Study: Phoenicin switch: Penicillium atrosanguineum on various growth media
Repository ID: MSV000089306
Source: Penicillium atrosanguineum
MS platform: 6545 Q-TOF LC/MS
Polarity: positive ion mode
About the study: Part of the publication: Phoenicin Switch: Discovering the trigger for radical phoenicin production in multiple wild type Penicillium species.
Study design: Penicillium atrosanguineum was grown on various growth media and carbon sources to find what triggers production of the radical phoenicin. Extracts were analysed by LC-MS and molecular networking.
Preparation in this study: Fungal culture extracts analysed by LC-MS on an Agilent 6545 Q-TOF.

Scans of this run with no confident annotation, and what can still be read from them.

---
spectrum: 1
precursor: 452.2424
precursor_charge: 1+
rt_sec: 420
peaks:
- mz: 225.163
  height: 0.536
  label: "C17H21+"
- mz: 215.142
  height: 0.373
  label: "C15H19O+"
- mz: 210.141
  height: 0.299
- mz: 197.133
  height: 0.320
  label: "C15H17+"
- mz: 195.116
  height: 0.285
  label: "C15H15+"
- mz: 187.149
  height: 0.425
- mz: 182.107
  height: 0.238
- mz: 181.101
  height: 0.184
  label: "C14H13+"
- mz: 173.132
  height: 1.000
  label: "C13H17+"
- mz: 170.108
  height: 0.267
  label: "C13H14+•"
- mz: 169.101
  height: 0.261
  label: "C13H13+"
- mz: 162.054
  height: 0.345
  label: "C9H8NO2+"
- mz: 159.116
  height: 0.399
  label: "C12H15+"
- mz: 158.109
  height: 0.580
  label: "C12H14+•"
- mz: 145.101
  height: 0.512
  label: "C11H13+"
- mz: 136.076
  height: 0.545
  label: "C8H10NO+"
- mz: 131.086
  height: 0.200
  label: "C10H11+"
- mz: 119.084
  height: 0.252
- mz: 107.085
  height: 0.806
  label: "C8H11+"
- mz: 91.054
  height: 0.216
  label: "C7H7+"
- mz: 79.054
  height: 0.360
  label: "C6H7+"
- mz: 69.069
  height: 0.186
  label: "C5H9+"
Tentatively CC=C(C)C=C(C)C=CC=C(C)C=CC(=O)C(C)C(=O)NC(Cc1ccc(O)cc1)C(=O)O or a related isomer (C27H33NO5, [M+H]+). Estimated probability 0.50.
Ranked candidates for C27H33NO5 [M+H]+: CC=C(C)C=C(C)C=CC=C(C)C=CC(=O)C(C)C(=O)NC(Cc1ccc(O)cc1)C(=O)O, p=0.40 | not listed, p=0.60

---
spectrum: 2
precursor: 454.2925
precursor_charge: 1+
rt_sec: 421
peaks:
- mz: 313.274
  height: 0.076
  label: "C19H37O3+"
- mz: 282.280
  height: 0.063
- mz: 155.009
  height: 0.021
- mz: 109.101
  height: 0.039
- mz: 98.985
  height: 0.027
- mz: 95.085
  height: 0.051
  label: "C7H11+"
- mz: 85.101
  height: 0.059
  label: "C6H13+"
- mz: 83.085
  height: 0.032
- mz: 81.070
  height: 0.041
  label: "C6H9+"
- mz: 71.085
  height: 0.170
  label: "C5H11+"
- mz: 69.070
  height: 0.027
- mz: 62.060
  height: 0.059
  label: "C2H8NO+"
- mz: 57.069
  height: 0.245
  label: "C4H9+"
- mz: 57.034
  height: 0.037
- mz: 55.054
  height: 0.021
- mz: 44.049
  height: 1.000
  label: "C2H6N+"
- mz: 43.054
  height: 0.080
  label: "C3H7+"
A weak lead: LPE 16:0, C21H44NO7P, [M+H]+. Estimated probability 0.61.

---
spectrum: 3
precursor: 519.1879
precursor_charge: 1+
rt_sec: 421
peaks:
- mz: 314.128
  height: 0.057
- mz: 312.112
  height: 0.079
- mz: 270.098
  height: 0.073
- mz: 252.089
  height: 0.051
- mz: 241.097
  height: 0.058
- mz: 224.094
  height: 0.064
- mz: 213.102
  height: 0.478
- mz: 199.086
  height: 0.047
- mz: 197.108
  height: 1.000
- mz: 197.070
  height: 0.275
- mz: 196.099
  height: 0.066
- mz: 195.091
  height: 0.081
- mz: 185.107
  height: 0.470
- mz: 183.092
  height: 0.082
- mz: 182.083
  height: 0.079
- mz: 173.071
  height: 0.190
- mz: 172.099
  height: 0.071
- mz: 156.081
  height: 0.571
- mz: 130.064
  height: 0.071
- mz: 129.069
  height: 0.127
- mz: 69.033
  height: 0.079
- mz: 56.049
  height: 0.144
Reads as calcium adduct ion (CaC17H39N2O11S+). Estimated probability 0.55.

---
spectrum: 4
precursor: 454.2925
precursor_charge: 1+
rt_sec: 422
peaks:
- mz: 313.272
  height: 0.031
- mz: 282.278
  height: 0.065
  label: "C18H36NO+"
- mz: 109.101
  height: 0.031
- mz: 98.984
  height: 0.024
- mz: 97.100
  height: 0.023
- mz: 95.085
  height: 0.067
  label: "C7H11+"
- mz: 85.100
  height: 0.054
  label: "C6H13+"
- mz: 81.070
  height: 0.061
  label: "C6H9+"
- mz: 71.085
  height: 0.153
  label: "C5H11+"
- mz: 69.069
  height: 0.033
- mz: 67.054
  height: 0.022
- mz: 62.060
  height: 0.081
  label: "C2H8NO+"
- mz: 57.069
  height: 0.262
  label: "C4H9+"
- mz: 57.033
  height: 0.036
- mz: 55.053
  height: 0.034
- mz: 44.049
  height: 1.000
  label: "C2H6N+"
- mz: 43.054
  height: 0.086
  label: "C3H7+"
A weak lead: LPE 16:0, C21H44NO7P, [M+H]+. Estimated probability 0.61.

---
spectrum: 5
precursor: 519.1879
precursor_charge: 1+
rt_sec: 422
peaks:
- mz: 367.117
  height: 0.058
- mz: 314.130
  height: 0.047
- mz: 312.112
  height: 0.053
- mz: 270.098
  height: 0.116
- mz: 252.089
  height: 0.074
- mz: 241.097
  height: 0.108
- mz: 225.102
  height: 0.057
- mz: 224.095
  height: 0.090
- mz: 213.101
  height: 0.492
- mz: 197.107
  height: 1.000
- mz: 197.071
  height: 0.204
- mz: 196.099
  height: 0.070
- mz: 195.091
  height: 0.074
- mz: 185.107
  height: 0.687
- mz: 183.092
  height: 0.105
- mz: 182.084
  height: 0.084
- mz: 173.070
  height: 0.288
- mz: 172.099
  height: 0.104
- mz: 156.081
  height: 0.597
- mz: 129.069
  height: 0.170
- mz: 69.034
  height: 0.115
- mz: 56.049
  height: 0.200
Reads as calcium adduct ion (CaC17H39N2O11S+). Estimated probability 0.55.

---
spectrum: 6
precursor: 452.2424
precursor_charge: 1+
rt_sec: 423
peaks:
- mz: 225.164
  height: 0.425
  label: "C17H21+"
- mz: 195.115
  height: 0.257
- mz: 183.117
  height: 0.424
  label: "C14H15+"
- mz: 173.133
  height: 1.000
  label: "C13H17+"
- mz: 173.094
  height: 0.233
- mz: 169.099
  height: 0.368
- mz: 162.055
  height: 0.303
  label: "C9H8NO2+"
- mz: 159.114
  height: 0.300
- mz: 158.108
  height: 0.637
  label: "C12H14+•"
- mz: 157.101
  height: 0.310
  label: "C12H13+"
- mz: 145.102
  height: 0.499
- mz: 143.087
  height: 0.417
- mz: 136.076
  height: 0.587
  label: "C8H10NO+"
- mz: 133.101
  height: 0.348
  label: "C10H13+"
- mz: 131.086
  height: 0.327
  label: "C10H11+"
- mz: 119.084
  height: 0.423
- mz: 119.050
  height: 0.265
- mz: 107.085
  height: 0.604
  label: "C8H11+"
- mz: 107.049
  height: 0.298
  label: "C7H7O+"
- mz: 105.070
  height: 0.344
  label: "C8H9+"
- mz: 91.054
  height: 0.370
  label: "C7H7+"
- mz: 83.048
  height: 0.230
  label: "C5H7O+"
Tentatively CC=C(C)C=C(C)C=CC=C(C)C=CC(=O)C(C)C(=O)NC(Cc1ccc(O)cc1)C(=O)O or a related isomer (C27H33NO5, [M+H]+). Estimated probability 0.50.
Ranked candidates for C27H33NO5 [M+H]+: CC=C(C)C=C(C)C=CC=C(C)C=CC(=O)C(C)C(=O)NC(Cc1ccc(O)cc1)C(=O)O, p=0.40 | not listed, p=0.60

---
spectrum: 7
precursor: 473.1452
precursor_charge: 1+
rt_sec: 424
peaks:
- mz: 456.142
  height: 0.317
  label: "C25H20N4O5+•"
- mz: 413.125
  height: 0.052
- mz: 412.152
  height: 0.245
  label: "C24H20N4O3+•"
- mz: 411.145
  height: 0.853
  label: "C24H19N4O3+ (loss of CH2O3)"
- mz: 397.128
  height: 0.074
  label: "C23H17N4O3+ (loss of C2H4O3)"
- mz: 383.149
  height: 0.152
  label: "C23H19N4O2+ (loss of C2H2O4)"
- mz: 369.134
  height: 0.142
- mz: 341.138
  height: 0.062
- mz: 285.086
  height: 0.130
  label: "C15H13N2O4+"
- mz: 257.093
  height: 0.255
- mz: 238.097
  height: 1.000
  label: "C14H12N3O+"
- mz: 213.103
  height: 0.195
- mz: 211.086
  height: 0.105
  label: "C13H11N2O+"
- mz: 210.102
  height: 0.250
  label: "C13H12N3+"
- mz: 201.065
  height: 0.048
  label: "C11H9N2O2+"
- mz: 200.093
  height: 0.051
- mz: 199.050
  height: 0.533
  label: "C11H7N2O2+"
- mz: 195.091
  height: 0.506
  label: "C13H11N2+"
- mz: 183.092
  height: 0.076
  label: "C12H11N2+"
- mz: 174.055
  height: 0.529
  label: "C10H8NO2+"
- mz: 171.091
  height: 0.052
  label: "C11H11N2+"
- mz: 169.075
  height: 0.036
Ion C25H21N4O6+, likely [M+H]+ of C25H20N4O6; structure open. Likely class: Carboxylic acids and derivatives. Estimated probability 0.83.

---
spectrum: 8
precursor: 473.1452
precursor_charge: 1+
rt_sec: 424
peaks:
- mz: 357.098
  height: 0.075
  label: "C20H13N4O3+"
- mz: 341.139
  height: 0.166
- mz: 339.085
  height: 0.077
  label: "C19H15O6+"
- mz: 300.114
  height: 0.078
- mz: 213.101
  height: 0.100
  label: "C13H13N2O+"
- mz: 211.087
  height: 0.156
  label: "C13H11N2O+"
- mz: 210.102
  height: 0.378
  label: "C13H12N3+"
- mz: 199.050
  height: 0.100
  label: "C11H7N2O2+"
- mz: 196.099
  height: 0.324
  label: "C13H12N2+•"
- mz: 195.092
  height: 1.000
  label: "C13H11N2+"
- mz: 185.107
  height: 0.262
  label: "C12H13N2+"
- mz: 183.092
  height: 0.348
  label: "C12H11N2+"
- mz: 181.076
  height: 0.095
  label: "C12H9N2+"
- mz: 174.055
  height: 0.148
  label: "C10H8NO2+"
- mz: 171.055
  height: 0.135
  label: "C10H7N2O+"
- mz: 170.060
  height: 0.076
  label: "C11H8NO+"
- mz: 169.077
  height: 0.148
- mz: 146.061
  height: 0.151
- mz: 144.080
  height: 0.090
  label: "C10H10N+"
- mz: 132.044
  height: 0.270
  label: "C8H6NO+"
- mz: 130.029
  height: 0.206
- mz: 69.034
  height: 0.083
  label: "C4H5O+"
Ion C25H21N4O6+, likely [M+H]+ of C25H20N4O6; structure open. Likely class: Carboxylic acids and derivatives. Estimated probability 0.80.

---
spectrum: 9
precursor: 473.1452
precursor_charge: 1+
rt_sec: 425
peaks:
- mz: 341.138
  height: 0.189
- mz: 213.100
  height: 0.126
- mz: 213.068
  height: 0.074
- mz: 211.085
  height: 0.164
  label: "C13H11N2O+"
- mz: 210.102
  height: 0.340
  label: "C13H12N3+"
- mz: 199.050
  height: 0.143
  label: "C11H7N2O2+"
- mz: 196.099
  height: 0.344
  label: "C13H12N2+•"
- mz: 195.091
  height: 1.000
  label: "C13H11N2+"
- mz: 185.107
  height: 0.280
  label: "C12H13N2+"
- mz: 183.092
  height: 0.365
  label: "C12H11N2+"
- mz: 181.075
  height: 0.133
  label: "C12H9N2+"
- mz: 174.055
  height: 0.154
  label: "C10H8NO2+"
- mz: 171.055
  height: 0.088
  label: "C10H7N2O+"
- mz: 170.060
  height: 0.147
  label: "C11H8NO+"
- mz: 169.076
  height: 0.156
  label: "C11H9N2+"
- mz: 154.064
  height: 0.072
  label: "C11H8N+"
- mz: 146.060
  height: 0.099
  label: "C9H8NO+"
- mz: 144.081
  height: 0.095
  label: "C10H10N+"
- mz: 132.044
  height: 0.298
  label: "C8H6NO+"
- mz: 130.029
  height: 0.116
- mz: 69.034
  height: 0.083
  label: "C4H5O+"
- mz: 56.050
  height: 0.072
  label: "C3H6N+"
Ion C25H21N4O6+, likely [M+H]+ of C25H20N4O6; structure open. Likely class: Carboxylic acids and derivatives. Estimated probability 0.80.

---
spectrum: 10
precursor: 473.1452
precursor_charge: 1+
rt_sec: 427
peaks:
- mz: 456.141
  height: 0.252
  label: "C25H20N4O5+•"
- mz: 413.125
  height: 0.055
  label: "C23H17N4O4+ (loss of C2H4O2)"
- mz: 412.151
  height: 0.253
  label: "C24H20N4O3+•"
- mz: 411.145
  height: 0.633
  label: "C24H19N4O3+ (loss of CH2O3)"
- mz: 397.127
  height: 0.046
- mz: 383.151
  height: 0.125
  label: "C23H19N4O2+ (loss of C2H2O4)"
- mz: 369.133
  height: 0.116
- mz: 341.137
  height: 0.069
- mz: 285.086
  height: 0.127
  label: "C15H13N2O4+"
- mz: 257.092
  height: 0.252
  label: "C14H13N2O3+"
- mz: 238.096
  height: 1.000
  label: "C14H12N3O+"
- mz: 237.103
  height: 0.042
  label: "C15H13N2O+"
- mz: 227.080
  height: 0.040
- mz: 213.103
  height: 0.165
  label: "C13H13N2O+"
- mz: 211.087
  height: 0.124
  label: "C13H11N2O+"
- mz: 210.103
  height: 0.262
  label: "C13H12N3+"
- mz: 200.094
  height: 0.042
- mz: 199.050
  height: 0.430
  label: "C11H7N2O2+"
- mz: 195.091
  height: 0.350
  label: "C13H11N2+"
- mz: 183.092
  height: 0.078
  label: "C12H11N2+"
- mz: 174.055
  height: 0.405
  label: "C10H8NO2+"
- mz: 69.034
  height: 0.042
  label: "C4H5O+"
Ion C25H21N4O6+, likely [M+H]+ of C25H20N4O6; structure open. Likely class: Carboxylic acids and derivatives. Estimated probability 0.82.

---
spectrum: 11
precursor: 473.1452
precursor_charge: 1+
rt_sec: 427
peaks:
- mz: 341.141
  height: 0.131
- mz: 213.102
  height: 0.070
  label: "C13H13N2O+"
- mz: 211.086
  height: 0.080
  label: "C13H11N2O+"
- mz: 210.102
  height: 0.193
  label: "C13H12N3+"
- mz: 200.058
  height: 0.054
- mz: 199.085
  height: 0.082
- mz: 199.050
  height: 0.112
  label: "C11H7N2O2+"
- mz: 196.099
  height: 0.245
  label: "C13H12N2+•"
- mz: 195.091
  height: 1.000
  label: "C13H11N2+"
- mz: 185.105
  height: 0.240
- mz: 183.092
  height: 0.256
  label: "C12H11N2+"
- mz: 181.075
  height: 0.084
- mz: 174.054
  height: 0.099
  label: "C10H8NO2+"
- mz: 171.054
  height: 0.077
  label: "C10H7N2O+"
- mz: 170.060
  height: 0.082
  label: "C11H8NO+"
- mz: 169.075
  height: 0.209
  label: "C11H9N2+"
- mz: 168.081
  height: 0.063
  label: "C12H10N+"
- mz: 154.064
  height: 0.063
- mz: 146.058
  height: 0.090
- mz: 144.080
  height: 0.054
  label: "C10H10N+"
- mz: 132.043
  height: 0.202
  label: "C8H6NO+"
- mz: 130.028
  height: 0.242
Ion C25H21N4O6+, likely [M+H]+ of C25H20N4O6; structure open. Likely class: Carboxylic acids and derivatives. Estimated probability 0.79.

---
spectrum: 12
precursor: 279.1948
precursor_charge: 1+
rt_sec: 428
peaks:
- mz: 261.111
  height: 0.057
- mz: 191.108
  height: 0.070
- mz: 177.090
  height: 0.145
  label: "C11H13O2+"
- mz: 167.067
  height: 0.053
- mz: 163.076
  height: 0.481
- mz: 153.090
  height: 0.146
  label: "C9H13O2+"
- mz: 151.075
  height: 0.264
  label: "C9H11O2+"
- mz: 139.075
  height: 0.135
  label: "C8H11O2+"
- mz: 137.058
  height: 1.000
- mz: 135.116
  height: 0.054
  label: "C10H15+"
- mz: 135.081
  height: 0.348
  label: "C9H11O+"
- mz: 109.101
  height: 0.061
  label: "C8H13+"
- mz: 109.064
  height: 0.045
  label: "C7H9O+"
- mz: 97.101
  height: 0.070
  label: "C7H13+"
- mz: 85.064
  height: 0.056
  label: "C5H9O+"
- mz: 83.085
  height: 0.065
  label: "C6H11+"
- mz: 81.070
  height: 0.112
  label: "C6H9+"
- mz: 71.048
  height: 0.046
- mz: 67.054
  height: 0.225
  label: "C5H7+"
- mz: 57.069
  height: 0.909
  label: "C4H9+"
- mz: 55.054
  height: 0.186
  label: "C4H7+"
- mz: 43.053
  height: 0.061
Ion formula C17H27O3+; adduct and structure open. Estimated probability 0.99.
Ranked candidates for C17H26O3 [M+H]+: 3-heptyl-7-methyl-3,4-dihydro-1H-isochromene-6,8-diol, CCCCCCCC1Cc2cc(O)c(C)c(O)c2CO1, p=0.09 | Pseudoanguillosporin A, CCCCCCCC1Cc2c(C)c(O)cc(O)c2CO1, p=0.09 | CCCCCCCC1Cc2cc(OC)cc(O)c2CO1 (in silico), p=0.09 | not listed, p=0.73

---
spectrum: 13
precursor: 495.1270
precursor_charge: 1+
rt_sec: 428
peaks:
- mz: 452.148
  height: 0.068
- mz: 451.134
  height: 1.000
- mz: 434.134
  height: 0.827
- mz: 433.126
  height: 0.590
  label: "C24H18N4NaO3+ (loss of CH2O3)"
- mz: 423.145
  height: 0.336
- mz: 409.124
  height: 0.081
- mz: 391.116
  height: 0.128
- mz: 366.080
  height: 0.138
  label: "C17H15N2NaO6+•"
- mz: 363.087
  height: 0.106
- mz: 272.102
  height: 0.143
  label: "C14H14N3O3+"
- mz: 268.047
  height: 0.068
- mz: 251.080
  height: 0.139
  label: "C15H11N2O2+"
- mz: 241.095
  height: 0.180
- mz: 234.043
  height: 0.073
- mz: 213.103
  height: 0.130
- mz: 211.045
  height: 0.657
  label: "C7H7N4O4+"
- mz: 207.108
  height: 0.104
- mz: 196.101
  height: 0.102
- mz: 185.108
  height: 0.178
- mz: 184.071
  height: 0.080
  label: "C7H10N3O3+"
- mz: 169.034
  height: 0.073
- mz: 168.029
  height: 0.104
  label: "C7H6NO4+"
Ion C25H20N4NaO6+, likely [M+Na]+ of C25H20N4O6; structure open. Likely class: Carboxylic acids and derivatives. This ion alone may not settle the call. Estimated probability 0.74.

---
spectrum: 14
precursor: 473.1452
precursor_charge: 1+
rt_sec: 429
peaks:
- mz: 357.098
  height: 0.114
  label: "C20H13N4O3+"
- mz: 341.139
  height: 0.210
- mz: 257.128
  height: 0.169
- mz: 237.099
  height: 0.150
  label: "C10H13N4O3+"
- mz: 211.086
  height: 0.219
  label: "C13H11N2O+"
- mz: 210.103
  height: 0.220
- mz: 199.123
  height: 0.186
  label: "C13H15N2+"
- mz: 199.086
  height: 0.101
  label: "C12H11N2O+"
- mz: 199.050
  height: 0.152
  label: "C11H7N2O2+"
- mz: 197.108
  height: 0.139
  label: "C13H13N2+"
- mz: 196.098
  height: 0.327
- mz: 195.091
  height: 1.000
  label: "C13H11N2+"
- mz: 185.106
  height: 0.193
  label: "C12H13N2+"
- mz: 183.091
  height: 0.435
  label: "C12H11N2+"
- mz: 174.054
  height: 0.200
  label: "C10H8NO2+"
- mz: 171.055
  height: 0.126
  label: "C10H7N2O+"
- mz: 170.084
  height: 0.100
  label: "C11H10N2+•"
- mz: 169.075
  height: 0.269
  label: "C11H9N2+"
- mz: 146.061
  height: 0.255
  label: "C9H8NO+"
- mz: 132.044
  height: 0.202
  label: "C8H6NO+"
- mz: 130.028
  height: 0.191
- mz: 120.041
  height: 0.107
Ion C25H21N4O6+, likely [M+H]+ of C25H20N4O6; structure open. Likely class: Carboxylic acids and derivatives. Estimated probability 0.78.

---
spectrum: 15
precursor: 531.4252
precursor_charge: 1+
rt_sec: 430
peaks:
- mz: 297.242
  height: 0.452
  label: "C18H33O3+"
- mz: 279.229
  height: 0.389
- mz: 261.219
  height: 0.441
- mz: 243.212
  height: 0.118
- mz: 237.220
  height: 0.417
  label: "C16H29O+"
- mz: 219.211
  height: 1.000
  label: "C16H27+"
- mz: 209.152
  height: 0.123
  label: "C13H21O2+"
- mz: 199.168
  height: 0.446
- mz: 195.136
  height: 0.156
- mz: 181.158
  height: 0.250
  label: "C12H21O+"
- mz: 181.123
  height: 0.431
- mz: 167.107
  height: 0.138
  label: "C10H15O2+"
- mz: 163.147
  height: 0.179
  label: "C12H19+"
- mz: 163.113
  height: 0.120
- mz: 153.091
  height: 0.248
  label: "C9H13O2+"
- mz: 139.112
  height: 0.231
  label: "C9H15O+"
- mz: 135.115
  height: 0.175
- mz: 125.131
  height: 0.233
  label: "C9H17+"
- mz: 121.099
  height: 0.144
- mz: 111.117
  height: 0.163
  label: "C8H15+"
- mz: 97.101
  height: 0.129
  label: "C7H13+"
- mz: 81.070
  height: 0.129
  label: "C6H9+"
Ion C30H59O7+, likely [M+H]+ of C30H58O7; structure open. Estimated probability 0.83.

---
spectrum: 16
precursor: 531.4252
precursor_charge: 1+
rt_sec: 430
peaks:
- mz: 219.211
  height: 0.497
  label: "C16H27+"
- mz: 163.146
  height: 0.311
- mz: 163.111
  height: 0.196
  label: "C11H15O+"
- mz: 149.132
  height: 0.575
  label: "C11H17+"
- mz: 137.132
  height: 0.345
  label: "C10H17+"
- mz: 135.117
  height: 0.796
  label: "C10H15+"
- mz: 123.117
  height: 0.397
  label: "C9H15+"
- mz: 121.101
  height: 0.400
  label: "C9H13+"
- mz: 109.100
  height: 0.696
  label: "C8H13+"
- mz: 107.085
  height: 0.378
  label: "C8H11+"
- mz: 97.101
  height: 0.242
  label: "C7H13+"
- mz: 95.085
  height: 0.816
  label: "C7H11+"
- mz: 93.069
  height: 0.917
  label: "C7H9+"
- mz: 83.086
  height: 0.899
  label: "C6H11+"
- mz: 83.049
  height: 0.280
  label: "C5H7O+"
- mz: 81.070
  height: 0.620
  label: "C6H9+"
- mz: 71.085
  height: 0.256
  label: "C5H11+"
- mz: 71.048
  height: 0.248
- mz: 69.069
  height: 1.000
  label: "C5H9+"
- mz: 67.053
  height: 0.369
  label: "C5H7+"
- mz: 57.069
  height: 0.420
  label: "C4H9+"
- mz: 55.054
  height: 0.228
  label: "C4H7+"
Tentative composition C30H59O7+. This scan alone may not settle the call. Estimated probability 0.88.

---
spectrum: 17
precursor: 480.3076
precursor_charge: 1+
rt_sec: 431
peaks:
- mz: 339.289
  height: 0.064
  label: "C21H39O3+"
- mz: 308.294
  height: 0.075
  label: "C20H38NO+"
- mz: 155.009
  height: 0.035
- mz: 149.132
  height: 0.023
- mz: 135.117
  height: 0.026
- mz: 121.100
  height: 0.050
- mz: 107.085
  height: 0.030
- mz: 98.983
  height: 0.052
  label: "H4O4P+"
- mz: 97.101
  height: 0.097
  label: "C7H13+"
- mz: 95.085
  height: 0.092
  label: "C7H11+"
- mz: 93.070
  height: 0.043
  label: "C7H9+"
- mz: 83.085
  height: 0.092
  label: "C6H11+"
- mz: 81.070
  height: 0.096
  label: "C6H9+"
- mz: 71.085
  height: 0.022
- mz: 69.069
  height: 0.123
  label: "C5H9+"
- mz: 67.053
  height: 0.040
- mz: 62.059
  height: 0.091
  label: "C2H8NO+"
- mz: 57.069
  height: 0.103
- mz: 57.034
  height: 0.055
  label: "C3H5O+"
- mz: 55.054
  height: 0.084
  label: "C4H7+"
- mz: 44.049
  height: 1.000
  label: "C2H6N+"
- mz: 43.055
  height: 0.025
A weak lead: LPE 18:1, C23H46NO7P, [M+H]+. Estimated probability 0.61.

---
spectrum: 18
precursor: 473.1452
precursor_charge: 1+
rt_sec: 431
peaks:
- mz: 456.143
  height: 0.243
  label: "C25H20N4O5+•"
- mz: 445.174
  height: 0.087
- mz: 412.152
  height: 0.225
  label: "C24H20N4O3+•"
- mz: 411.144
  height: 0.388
  label: "C24H19N4O3+ (loss of CH2O3)"
- mz: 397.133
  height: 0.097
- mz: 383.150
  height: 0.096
  label: "C23H19N4O2+ (loss of C2H2O4)"
- mz: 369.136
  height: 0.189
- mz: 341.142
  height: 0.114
  label: "C23H19NO2+•"
- mz: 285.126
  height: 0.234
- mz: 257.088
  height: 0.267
  label: "C9H13N4O5+"
- mz: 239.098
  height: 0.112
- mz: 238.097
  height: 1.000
  label: "C14H12N3O+"
- mz: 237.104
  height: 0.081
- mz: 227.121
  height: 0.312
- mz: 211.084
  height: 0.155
  label: "C10H13NO4+•"
- mz: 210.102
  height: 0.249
  label: "C13H12N3+"
- mz: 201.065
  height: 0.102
  label: "C11H9N2O2+"
- mz: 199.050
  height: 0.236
  label: "C11H7N2O2+"
- mz: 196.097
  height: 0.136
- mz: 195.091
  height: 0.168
  label: "C13H11N2+"
- mz: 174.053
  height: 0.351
  label: "C8H6N4O+•"
- mz: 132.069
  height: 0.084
Ion C25H21N4O6+, likely [M+H]+ of C25H20N4O6; structure open. Estimated probability 0.79.

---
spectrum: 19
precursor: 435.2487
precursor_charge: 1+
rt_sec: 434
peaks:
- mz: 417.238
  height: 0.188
  label: "C21H38O6P+ (loss of H2O)"
- mz: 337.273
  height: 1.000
  label: "C21H37O3+ (loss of H3PO4)"
- mz: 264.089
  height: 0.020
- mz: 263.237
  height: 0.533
  label: "C18H31O+"
- mz: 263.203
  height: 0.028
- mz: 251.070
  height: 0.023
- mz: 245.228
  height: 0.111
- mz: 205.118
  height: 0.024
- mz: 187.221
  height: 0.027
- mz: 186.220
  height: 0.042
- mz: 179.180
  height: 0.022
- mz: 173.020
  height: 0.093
  label: "C3H10O6P+"
- mz: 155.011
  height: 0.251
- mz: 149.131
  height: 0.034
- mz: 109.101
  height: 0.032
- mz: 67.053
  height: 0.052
A weak lead: LPA 18:2, C21H39O7P, [M+H]+. Estimated probability 0.52.

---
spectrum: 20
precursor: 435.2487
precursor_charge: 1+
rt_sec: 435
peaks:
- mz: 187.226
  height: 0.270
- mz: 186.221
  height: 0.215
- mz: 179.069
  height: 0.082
  label: "C10H11O3+"
- mz: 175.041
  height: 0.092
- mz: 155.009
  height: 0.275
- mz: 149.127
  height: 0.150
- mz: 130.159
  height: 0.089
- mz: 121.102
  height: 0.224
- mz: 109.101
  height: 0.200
  label: "C8H13+"
- mz: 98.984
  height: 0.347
  label: "H4O4P+"
- mz: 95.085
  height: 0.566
  label: "C7H11+"
- mz: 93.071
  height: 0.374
  label: "C7H9+"
- mz: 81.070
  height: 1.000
  label: "C6H9+"
- mz: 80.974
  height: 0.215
  label: "H2O3P+"
- mz: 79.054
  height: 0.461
  label: "C6H7+"
- mz: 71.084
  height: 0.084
  label: "C5H11+"
- mz: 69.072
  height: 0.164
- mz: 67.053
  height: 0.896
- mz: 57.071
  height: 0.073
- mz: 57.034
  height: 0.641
  label: "C3H5O+"
- mz: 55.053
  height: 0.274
  label: "C4H7+"
- mz: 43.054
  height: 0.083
  label: "C3H7+"
A weak lead: LPA 18:2, C21H39O7P, [M+H]+. This scan alone may not settle the call. Estimated probability 0.69.

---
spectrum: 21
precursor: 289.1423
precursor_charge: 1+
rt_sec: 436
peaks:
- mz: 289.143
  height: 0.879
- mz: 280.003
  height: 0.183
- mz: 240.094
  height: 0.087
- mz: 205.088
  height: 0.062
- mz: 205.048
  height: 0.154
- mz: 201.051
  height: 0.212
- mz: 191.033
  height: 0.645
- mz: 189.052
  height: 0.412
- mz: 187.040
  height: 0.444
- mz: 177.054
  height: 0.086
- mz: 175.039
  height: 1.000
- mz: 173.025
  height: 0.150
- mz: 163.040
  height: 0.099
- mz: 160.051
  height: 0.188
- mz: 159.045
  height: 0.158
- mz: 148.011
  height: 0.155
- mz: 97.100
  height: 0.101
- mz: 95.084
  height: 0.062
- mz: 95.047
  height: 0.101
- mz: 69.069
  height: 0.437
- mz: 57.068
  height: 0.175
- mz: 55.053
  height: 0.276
Tentative composition C17H21O4+. This scan alone may not settle the call.

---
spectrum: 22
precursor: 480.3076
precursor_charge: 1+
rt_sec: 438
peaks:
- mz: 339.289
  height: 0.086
  label: "C21H39O3+"
- mz: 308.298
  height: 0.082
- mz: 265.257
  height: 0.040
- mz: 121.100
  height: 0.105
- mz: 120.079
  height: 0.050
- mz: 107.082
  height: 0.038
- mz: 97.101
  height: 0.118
  label: "C7H13+"
- mz: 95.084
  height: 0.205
  label: "C7H11+"
- mz: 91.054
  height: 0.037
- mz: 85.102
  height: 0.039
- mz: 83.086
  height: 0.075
  label: "C6H11+"
- mz: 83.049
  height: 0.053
  label: "C5H7O+"
- mz: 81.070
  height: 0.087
  label: "C6H9+"
- mz: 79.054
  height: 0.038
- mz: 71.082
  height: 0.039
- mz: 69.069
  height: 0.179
  label: "C5H9+"
- mz: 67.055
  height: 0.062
  label: "C5H7+"
- mz: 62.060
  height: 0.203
  label: "C2H8NO+"
- mz: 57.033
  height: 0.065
  label: "C3H5O+"
- mz: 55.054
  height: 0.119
  label: "C4H7+"
- mz: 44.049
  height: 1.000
  label: "C2H6N+"
- mz: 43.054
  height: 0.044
  label: "C3H7+"
A weak lead: LPE 18:1, C23H46NO7P, [M+H]+. Estimated probability 0.59.
